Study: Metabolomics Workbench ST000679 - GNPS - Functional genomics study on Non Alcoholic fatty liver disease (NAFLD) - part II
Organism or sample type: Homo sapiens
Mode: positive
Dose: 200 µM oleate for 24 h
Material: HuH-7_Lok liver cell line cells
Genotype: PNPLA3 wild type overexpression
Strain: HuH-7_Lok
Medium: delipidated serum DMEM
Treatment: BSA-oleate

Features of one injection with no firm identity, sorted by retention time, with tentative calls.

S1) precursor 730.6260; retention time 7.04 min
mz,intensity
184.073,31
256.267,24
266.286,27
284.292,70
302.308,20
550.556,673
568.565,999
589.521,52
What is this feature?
Likely the lipid HexCer 36:0;O2 (C42H83NO8, [M+H]+).
Fragment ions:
- 568.565 = C36H74NO3+
- 550.556 = C36H72NO2+

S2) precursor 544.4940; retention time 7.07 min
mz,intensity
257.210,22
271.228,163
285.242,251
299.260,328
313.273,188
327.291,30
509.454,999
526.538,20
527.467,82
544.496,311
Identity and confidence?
Composition C32H66NO5+; not identified further.

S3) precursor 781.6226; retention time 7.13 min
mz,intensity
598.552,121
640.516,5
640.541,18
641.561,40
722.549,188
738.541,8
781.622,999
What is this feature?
Likely the lipid SM 38:1;O2 (C43H87N2O6P, [M+Na]+). Another ion of the same compound would help confirm this.
Fragment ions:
- 781.622 = C43H87N2NaO6P+ (precursor)
- 722.549 = C40H78NNaO6P+ (C3H9N lost)
- 598.552 = C38H73NNaO2+

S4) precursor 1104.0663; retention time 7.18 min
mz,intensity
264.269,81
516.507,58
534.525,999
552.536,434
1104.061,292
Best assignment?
Tentative composition C70H139N2O6+. Much of the strong signal is not assigned to this ion.

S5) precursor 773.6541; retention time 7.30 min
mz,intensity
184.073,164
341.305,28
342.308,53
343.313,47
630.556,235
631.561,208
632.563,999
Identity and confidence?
Tentatively the lipid SM 39:1;O2 (C44H89N2O6P, [M+H]+). This scan alone may not settle the call.
Fragment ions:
- 630.556 = C37H77NO4P+
- 184.073 = C5H15NO4P+

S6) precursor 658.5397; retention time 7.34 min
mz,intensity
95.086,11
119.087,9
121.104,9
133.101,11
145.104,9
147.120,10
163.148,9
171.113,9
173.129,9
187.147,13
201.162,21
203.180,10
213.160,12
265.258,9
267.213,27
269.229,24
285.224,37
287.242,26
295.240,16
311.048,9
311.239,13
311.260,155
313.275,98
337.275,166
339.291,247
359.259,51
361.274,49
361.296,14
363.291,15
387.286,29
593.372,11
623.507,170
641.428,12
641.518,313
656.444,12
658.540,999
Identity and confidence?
Composition C41H72NO5+; not identified further. Class: Glycerolipids.
Fragment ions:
- 658.540 = C41H72NO5+ (precursor)
- 623.507 = C41H67O4+ (H2O + NH3 lost)
- 363.291 = C23H39O3+
- 361.296 = C20H41O5+
- 361.274 = C23H37O3+
- 359.259 = C23H35O3+
- 339.291 = C21H39O3+
- 337.275 = C21H37O3+
- 313.275 = C19H37O3+
- 311.260 = C22H33N+•
- 311.239 = C22H31O+

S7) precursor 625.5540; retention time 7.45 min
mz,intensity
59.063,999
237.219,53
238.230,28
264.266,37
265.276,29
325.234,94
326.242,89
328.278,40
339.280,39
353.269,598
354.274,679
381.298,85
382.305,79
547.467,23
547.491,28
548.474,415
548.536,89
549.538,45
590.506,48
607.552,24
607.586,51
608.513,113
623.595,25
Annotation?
Composition C37H73N2O5+; not identified further. Another ion of the same compound would help confirm this.

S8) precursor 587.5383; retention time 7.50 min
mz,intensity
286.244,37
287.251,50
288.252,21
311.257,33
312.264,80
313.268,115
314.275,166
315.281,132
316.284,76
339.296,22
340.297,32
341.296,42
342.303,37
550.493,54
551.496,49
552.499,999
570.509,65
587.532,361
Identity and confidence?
Precursor loses H2O + NH3 to 552.499. Tentative formulas, best first: C34H71N2O5+ (54% of fragment height). The first would be C34H67NO5 as [M+NH4]+. Assuming C34H71N2O5+: main product ions: 570.509 C34H68NO5+, 552.499 C34H66NO4+, 316.284 C18H38NO3+, 315.281 C21H35N2+.

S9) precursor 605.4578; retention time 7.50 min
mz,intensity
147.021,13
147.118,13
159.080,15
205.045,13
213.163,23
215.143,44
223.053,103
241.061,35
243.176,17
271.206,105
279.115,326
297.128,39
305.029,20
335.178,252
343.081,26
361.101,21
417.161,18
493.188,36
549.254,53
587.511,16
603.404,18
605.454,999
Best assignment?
Tentative composition C35H66KO5+. Another ion of the same compound would help confirm this.

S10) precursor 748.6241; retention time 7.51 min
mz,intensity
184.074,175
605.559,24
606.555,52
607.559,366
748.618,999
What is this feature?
Likely formula C42H86NO7P ([M+H]+, ion C42H87NO7P+). Class: Glycerophospholipids.
Fragment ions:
- 748.618 = C42H87NO7P+ (precursor)
- 184.074 = C5H15NO4P+

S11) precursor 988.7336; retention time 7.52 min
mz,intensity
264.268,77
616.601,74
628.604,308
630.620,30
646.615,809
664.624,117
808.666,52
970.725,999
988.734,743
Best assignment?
Tentatively the lipid Hex2Cer 42:2;O3 (C54H101NO14, [M+H]+).
Fragment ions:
- 988.734 = C54H102NO14+ (precursor)
- 970.725 = C54H100NO13+ (H2O lost)
- 808.666 = C48H90NO8+
- 664.624 = C42H82NO4+
- 646.615 = C42H80NO3+
- 628.604 = C42H78NO2+
- 616.601 = C41H78NO2+
- 264.268 = C18H34N+

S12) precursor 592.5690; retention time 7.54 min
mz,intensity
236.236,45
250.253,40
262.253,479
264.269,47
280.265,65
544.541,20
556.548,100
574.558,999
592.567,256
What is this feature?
Tentatively the lipid Cer 38:2;O2 (C38H73NO3, [M+H]+).
Fragment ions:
- 592.567 = C38H74NO3+ (precursor)
- 574.558 = C38H72NO2+ (H2O lost)
- 556.548 = C38H70NO+ (2 H2O lost)
- 280.265 = C18H34NO+
- 264.269 = C18H34N+
- 262.253 = C18H32N+
- 250.253 = C17H32N+
- 236.236 = C16H30N+

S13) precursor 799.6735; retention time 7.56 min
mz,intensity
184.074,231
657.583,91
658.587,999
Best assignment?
Composition C46H92N2O6P+; not identified further.

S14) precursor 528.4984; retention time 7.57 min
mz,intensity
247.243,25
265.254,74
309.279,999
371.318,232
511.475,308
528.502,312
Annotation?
Likely formula C32H62O4 ([M+NH4]+, ion C32H66NO4+). Much of the strong signal is not assigned to this ion.

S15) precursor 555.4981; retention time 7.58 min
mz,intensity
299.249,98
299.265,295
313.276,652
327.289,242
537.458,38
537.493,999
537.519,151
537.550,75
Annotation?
Tentative composition C34H67O5+. Another ion of the same compound would help confirm this.

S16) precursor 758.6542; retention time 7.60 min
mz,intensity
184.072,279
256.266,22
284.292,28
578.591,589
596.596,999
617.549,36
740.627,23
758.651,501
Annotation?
Likely the lipid HexCer 38:0;O2 (C44H87NO8, [M+H]+).
Fragment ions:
- 758.651 = C44H88NO8+ (precursor)
- 596.596 = C38H78NO3+
- 578.591 = C38H76NO2+
- 184.072 = C9H12O4+•
